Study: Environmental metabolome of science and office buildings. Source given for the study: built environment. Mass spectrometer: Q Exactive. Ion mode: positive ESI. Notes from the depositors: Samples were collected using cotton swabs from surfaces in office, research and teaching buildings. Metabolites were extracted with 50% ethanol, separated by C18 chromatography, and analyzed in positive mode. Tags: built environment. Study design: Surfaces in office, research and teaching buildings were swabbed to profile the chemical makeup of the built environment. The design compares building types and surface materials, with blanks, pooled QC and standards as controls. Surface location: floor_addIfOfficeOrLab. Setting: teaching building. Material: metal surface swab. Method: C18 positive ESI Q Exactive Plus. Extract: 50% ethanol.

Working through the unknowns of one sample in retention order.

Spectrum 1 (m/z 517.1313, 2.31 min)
> 50 %: 517.1304 [C20H30KO13+ (precursor)]
≤ 15 %: 437.2366	167.0703 [C9H11O3+]	393.2093	209.0803 [C11H13O4+]	123.0441 [C7H7O2+]	163.0385 [C9H7O3+]	177.0538 [C10H9O3+]	140.0675	227.0903 [C11H15O5+]	165.0540 [C9H9O3+]	147.0434 [C9H7O2+]	219.0173	193.0489 [C10H9O4+]	185.0799 [C9H13O4+]	237.0270	139.0387 [C7H7O3+]	189.0065
-> Composition C20H30KO13+; not identified further. Class: Organooxygen compounds. This ion alone may not settle the call. Estimated probability 0.96.

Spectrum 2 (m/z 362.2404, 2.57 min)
> 50 %: 362.2409 [C18H33N3NaO3+ (precursor)]
≤ 15 %: 305.1579	181.0493	123.0439 [C7H7O2+]	167.0701 [C9H11O3+]	304.1446	230.0672
-> Composition C18H33N3NaO3+; not identified further. Class: Lactams. This ion alone may not settle the call. Estimated probability 0.97.

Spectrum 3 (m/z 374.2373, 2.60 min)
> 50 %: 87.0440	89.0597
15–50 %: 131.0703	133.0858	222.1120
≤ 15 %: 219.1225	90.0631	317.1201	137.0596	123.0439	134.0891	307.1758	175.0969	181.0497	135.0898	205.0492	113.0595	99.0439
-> By mass alone: 133.0858 C6H13O3+, 131.0703 C6H11O3+, 123.0439 C7H7O2+, 113.0595 C6H9O2+, 99.0439 C5H7O2+, 89.0597 C4H9O2+, 87.0440 C4H7O2+. Possible markers: 133.0858 (polyethylene glycol unit), 89.0597 (polyethylene glycol unit).
